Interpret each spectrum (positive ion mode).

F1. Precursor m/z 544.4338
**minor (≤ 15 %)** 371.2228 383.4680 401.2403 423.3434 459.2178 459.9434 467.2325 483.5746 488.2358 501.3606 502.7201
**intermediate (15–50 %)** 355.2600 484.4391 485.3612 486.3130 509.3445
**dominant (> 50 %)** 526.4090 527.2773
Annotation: Best ion formula, uncertain: C34H58NO4+. Much of the strong signal is not assigned to this ion. Retention time: 30.9 min.

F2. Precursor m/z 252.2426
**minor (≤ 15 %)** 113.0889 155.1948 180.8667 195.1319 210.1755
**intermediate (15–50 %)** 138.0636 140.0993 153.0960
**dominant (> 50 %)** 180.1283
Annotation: Ion formula C15H30N3+; adduct and structure open. A better scan would help confirm this. Much of the strong signal is not assigned to this ion. Retention time: 30.6 min.

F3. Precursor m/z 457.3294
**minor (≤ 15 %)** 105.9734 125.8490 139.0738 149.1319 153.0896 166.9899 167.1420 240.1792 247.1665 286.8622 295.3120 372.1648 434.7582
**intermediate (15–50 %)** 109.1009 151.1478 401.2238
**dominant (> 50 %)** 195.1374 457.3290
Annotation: By mass alone: 151.1478 C11H19+, 149.1319 C11H17+, 109.1009 C8H13+. Retention time: 30.8 min.

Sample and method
Sample origin: Homo sapiens
MS platform: LTQ Orbitrap Velos
Run details: method: lipidomics, positive mode, LTQ Orbitrap Velos, HSS T3 column; extract: MPLEx chloroform/methanol, organic phase; time: 48 h; treatment: mock infection; material: primary human airway epithelial cells
Project: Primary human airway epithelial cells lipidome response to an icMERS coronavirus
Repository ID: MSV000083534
